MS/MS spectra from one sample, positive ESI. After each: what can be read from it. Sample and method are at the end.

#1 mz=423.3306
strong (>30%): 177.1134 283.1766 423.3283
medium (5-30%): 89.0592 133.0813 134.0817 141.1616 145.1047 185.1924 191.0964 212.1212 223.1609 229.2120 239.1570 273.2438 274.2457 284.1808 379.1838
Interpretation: Ion formula probably C22H47O7+. Retention time: 357 s.

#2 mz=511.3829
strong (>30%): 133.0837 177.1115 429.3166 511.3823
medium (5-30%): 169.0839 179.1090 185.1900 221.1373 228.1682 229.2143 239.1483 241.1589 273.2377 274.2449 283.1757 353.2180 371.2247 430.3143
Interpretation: Ion C26H55O9+, likely [M+H]+ of C26H54O9; structure open. Retention time: 357 s.

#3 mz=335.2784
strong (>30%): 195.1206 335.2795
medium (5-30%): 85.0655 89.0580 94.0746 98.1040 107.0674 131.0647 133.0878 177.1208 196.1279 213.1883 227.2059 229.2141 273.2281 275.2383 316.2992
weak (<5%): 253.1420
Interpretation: Ion C18H39O5+, likely [M+H]+ of C18H38O5; structure open. Some main peaks are unassigned, so the spectrum may be mixed. Retention time: 358 s.

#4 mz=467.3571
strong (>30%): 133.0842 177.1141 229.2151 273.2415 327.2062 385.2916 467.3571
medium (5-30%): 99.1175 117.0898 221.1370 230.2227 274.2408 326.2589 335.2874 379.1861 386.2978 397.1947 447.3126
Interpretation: Ion formula probably C24H51O8+. Retention time: 358 s.

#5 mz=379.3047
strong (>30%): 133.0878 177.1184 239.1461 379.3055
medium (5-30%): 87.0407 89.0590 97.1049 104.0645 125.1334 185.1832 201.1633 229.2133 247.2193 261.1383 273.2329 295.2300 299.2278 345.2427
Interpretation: Composition C20H43O6+; not identified further. This scan alone may not settle the call. Some main peaks are unassigned, so the spectrum may be mixed. Retention time: 358 s.

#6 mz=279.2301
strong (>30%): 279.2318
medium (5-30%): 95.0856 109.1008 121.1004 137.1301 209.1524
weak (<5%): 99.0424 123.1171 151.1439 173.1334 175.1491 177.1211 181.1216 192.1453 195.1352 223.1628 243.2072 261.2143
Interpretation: Composition C18H31O2+; not identified further. Retention time: 359 s.

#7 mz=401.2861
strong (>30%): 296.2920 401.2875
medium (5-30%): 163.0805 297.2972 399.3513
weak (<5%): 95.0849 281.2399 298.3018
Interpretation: Ion formula probably C20H42NaO6+. This ion alone may not settle the call. Retention time: 359 s.

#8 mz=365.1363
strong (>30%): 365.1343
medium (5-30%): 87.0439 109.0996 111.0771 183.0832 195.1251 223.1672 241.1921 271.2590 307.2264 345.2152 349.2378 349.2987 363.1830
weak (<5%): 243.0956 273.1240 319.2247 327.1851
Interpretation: Ion formula probably C20H22NaO5+. This ion alone may not settle the call. Retention time: 360 s.

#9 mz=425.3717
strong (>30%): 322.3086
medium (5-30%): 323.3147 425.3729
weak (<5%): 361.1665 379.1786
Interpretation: [M+H]+ of C25H48N2O3; a weak lead is CCCCCCCCC=CCCCCCCCC(=O)NCCC[N+](C)(C)CC(=O)[O-] or something close to it. Retention time: 361 s.
Peak assignments: 425.3729 C25H49N2O3+ precursor; 322.3086 C21H40NO+
Candidates for C25H48N2O3 [M+H]+, with the chance of each: 0.69 CCCCCCCCC=CCCCCCCCC(=O)NCCC[N+](C)(C)CC(=O)[O-]; 0.31 none of these

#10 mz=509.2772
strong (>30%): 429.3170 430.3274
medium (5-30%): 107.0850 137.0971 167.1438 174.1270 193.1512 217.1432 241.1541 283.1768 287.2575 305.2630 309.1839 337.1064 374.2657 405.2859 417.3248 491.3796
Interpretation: Ion formula probably C22H46NaO9S+. This scan alone may not settle the call. Retention time: 362 s.
Peak assignments: 429.3170 C22H46NaO6+ (loss of SO3); 405.2859 C21H41O7+; 287.2575 C17H35O3+; 283.1768 C12H27O7+; 217.1432 C11H21O4+; 167.1438 C11H19O+; 137.0971 C9H13O+; 107.0850 C8H11+
Candidates for C22H46O9S [M+Na]+, with the chance of each: 0.35 C12-alkyl-5-ethoxy-sulfate, CCCCCCCCCCCCOCCOCCOCCOCCOCCOS(=O)(=O)O; 0.65 none of these

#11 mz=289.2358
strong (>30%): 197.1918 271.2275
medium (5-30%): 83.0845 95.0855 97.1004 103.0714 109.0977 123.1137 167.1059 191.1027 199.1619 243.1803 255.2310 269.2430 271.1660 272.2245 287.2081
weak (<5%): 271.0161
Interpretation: Composition C16H33O4+; not identified further. This scan alone may not settle the call. Retention time: 365 s.

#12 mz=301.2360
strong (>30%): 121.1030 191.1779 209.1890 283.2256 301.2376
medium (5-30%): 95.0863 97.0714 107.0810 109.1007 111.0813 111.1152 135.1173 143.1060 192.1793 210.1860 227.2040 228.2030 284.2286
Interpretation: Tentatively the lipid MG 14:1 (C17H32O4, [M+H]+). Retention time: 366 s.
Peak assignments: 301.2376 C17H33O4+ precursor; 283.2256 C17H31O3+ (loss of H2O); 209.1890 C14H25O+ (loss of C3H8O3); 191.1779 C14H23+; 143.1060 C8H15O2+; 135.1173 C10H15+; 111.0813 C7H11O+; 109.1007 C8H13+; 95.0863 C7H11+

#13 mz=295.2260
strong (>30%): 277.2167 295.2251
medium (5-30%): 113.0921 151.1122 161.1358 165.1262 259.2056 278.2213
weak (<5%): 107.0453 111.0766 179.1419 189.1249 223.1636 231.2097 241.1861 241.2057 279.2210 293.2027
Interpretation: Ion C18H31O3+, likely [M+H]+ of C18H30O3; structure open. Retention time: 368 s.
Peak assignments: 295.2251 C18H31O3+ precursor; 277.2167 C18H29O2+ (loss of H2O); 259.2056 C18H27O+ (loss of 2 H2O); 231.2097 C17H27+ (loss of CH2O2 + H2O); 179.1419 C12H19O+; 165.1262 C11H17O+; 151.1122 C10H15O+

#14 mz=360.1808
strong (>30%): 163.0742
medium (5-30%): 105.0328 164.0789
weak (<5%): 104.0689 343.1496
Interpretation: [M+NH4]+ of C20H22O5; a weak lead is Di(propylene glycol) dibenzoate, CC(COCC(C)OC(=O)c1ccccc1)OC(=O)c1ccccc1 or something close to it. This scan alone may not settle the call. Retention time: 368 s.
Peak assignments: 163.0742 C10H11O2+; 105.0328 C7H5O+
Candidates for C20H22O5 [M+NH4]+, with the chance of each: 0.26 Di(propylene glycol) dibenzoate, CC(COCC(C)OC(=O)c1ccccc1)OC(=O)c1ccccc1; 0.09 2-(2-benzoyloxypropoxy)propyl benzoate, CC(COC(=O)c1ccccc1)OCC(C)OC(=O)c1ccccc1; 0.08 2-(1-benzoyloxypropan-2-yloxy)propyl benzoate, CC(COC(=O)c1ccccc1)OC(C)COC(=O)c1ccccc1; 0.06 3-(3-benzoyloxypropoxy)propyl benzoate, O=C(OCCCOCCCOC(=O)c1ccccc1)c1ccccc1; 0.51 none of these

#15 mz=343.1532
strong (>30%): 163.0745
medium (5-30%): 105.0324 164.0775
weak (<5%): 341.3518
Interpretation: Tentatively Di(propylene glycol) dibenzoate, CC(COCC(C)OC(=O)c1ccccc1)OC(=O)c1ccccc1 (C20H22O5, [M+H]+). Retention time: 370 s.
Peak assignments: 163.0745 C10H11O2+; 105.0324 C7H5O+
Candidates for C20H22O5 [M+H]+, with the chance of each: 0.61 Di(propylene glycol) dibenzoate, CC(COCC(C)OC(=O)c1ccccc1)OC(=O)c1ccccc1; 0.11 2-(2-benzoyloxypropoxy)propyl benzoate, CC(COC(=O)c1ccccc1)OCC(C)OC(=O)c1ccccc1; 0.10 3-(3-benzoyloxypropoxy)propyl benzoate, O=C(OCCCOCCCOC(=O)c1ccccc1)c1ccccc1; 0.09 2-(1-benzoyloxypropan-2-yloxy)propyl benzoate, CC(COC(=O)c1ccccc1)OC(C)COC(=O)c1ccccc1; 0.09 none of these

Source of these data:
Sample origin: Homo sapiens
Instrument: maXis
Study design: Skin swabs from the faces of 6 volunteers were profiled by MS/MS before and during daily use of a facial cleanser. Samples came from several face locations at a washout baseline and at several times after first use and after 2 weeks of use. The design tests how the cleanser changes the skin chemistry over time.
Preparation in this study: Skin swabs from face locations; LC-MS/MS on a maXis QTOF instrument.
Time: day 1, 0 hours after first use
Treatment: Colgate facial cleanser
Material: facial skin swab
Study: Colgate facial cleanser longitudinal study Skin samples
Tags: Facial cleanser, skin, temporal
